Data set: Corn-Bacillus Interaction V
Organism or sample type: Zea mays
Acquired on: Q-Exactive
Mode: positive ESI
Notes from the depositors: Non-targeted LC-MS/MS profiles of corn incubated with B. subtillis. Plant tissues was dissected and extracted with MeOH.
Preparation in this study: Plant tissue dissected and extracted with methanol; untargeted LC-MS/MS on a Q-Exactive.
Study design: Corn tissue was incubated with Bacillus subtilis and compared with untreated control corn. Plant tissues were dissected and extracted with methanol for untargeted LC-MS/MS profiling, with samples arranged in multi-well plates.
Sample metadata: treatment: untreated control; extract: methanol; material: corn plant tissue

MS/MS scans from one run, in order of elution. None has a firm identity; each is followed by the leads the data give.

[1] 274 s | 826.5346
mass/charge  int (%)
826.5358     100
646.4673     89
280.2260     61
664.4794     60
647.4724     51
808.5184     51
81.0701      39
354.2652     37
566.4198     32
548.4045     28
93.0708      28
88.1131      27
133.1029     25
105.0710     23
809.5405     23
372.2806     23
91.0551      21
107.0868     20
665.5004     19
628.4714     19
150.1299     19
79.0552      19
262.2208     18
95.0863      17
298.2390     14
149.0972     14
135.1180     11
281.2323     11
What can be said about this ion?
Losses from the precursor: C6H10O5 to 664.4794. Fragments with one fitting formula: 95.0863 C7H11+, 91.0551 C7H7+, 81.0701 C6H9+, 79.0552 C6H7+. Formula: undetermined. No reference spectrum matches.

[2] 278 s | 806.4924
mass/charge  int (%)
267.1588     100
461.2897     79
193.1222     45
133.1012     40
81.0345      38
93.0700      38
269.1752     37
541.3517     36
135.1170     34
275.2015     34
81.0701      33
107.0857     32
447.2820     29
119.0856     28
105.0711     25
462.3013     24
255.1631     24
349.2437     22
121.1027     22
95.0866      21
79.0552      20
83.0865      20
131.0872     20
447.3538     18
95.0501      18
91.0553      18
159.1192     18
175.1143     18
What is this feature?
Fragments with one fitting formula: 135.1170 C10H15+, 119.0856 C9H11+, 107.0857 C8H11+, 93.0700 C7H9+, 83.0865 C6H11+, 81.0701 C6H9+. Formula: undetermined. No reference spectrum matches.

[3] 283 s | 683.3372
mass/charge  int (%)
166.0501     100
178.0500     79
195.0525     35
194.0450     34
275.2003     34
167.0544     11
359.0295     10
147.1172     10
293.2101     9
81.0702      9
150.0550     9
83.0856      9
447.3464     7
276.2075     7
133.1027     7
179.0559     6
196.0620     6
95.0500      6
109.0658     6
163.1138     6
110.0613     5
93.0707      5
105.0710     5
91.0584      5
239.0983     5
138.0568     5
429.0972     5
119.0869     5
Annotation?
Fragments with one fitting formula: 147.1172 C11H15+, 95.0500 C6H7O+, 93.0707 C7H9+, 83.0856 C6H11+, 81.0702 C6H9+. Formula: undetermined. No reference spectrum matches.

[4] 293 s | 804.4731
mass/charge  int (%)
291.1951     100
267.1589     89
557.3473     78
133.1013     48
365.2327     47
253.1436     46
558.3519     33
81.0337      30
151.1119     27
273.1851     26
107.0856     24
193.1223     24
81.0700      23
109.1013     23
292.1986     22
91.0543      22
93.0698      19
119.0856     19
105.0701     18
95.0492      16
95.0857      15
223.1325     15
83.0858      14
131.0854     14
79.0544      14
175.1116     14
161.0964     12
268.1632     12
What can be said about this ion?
Fragments with one fitting formula: 151.1119 C10H15O+, 131.0854 C10H11+, 119.0856 C9H11+, 109.1013 C8H13+, 107.0856 C8H11+, 105.0701 C8H9+, 95.0857 C7H11+, 95.0492 C6H7O+, 93.0698 C7H9+, 91.0543 C7H7+, 83.0858 C6H11+, 81.0700 C6H9+, 81.0337 C5H5O+, 79.0544 C6H7+. Formula: undetermined. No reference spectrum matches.

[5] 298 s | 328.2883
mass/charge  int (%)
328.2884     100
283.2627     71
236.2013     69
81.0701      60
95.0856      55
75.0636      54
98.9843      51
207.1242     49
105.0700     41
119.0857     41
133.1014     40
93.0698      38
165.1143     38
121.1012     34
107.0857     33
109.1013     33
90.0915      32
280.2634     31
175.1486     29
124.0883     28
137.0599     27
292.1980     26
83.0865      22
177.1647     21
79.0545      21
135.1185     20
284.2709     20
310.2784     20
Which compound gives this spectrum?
Losses from the precursor: H2O to 310.2784. Fragments with one fitting formula: 119.0857 C9H11+, 109.1013 C8H13+, 107.0857 C8H11+, 105.0700 C8H9+, 95.0856 C7H11+, 93.0698 C7H9+, 90.0915 C4H12NO+, 81.0701 C6H9+, 79.0545 C6H7+. Formula: undetermined. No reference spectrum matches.

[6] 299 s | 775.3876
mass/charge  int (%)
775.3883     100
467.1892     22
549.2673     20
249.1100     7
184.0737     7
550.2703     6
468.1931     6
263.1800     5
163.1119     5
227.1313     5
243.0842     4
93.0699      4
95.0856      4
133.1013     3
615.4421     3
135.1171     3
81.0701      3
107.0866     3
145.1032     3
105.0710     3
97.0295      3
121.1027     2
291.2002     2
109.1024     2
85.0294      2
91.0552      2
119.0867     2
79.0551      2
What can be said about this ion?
Fragments with one fitting formula: 163.1119 C11H15O+, 135.1171 C10H15+, 95.0856 C7H11+, 93.0699 C7H9+, 81.0701 C6H9+, 79.0551 C6H7+. Formula: undetermined. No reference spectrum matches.

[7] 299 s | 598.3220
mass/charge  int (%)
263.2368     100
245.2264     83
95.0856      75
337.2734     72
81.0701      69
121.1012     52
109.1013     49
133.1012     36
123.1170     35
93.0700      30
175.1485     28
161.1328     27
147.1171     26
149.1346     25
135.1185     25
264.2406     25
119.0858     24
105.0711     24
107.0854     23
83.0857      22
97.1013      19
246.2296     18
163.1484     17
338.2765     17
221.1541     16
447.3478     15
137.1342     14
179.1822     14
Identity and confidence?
A weak lead: SQMG 18:2, C27H48O11S, [M+NH4]+.
Fragment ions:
  337.2734 = C21H37O3+
  263.2368 = C18H31O+
  245.2264 = C18H29+
  221.1541 = C14H21O2+
  175.1485 = C13H19+
  163.1484 = C12H19+
  161.1328 = C12H17+
  147.1171 = C11H15+
  123.1170 = C9H15+
  119.0858 = C9H11+
  109.1013 = C8H13+
  107.0854 = C8H11+
  97.1013 = C7H13+
  95.0856 = C7H11+
  93.0700 = C7H9+
  83.0857 = C6H11+
  81.0701 = C6H9+

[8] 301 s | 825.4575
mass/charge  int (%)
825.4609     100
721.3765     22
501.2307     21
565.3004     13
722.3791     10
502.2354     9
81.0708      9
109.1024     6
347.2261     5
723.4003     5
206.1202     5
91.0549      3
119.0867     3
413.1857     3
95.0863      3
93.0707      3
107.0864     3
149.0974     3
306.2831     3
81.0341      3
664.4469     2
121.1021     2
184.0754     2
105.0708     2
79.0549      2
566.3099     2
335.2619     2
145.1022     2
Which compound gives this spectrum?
Fragments with one fitting formula: 107.0864 C8H11+, 105.0708 C8H9+, 95.0863 C7H11+, 93.0707 C7H9+, 91.0549 C7H7+, 81.0708 C6H9+, 81.0341 C5H5O+, 79.0549 C6H7+. Formula: undetermined. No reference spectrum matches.
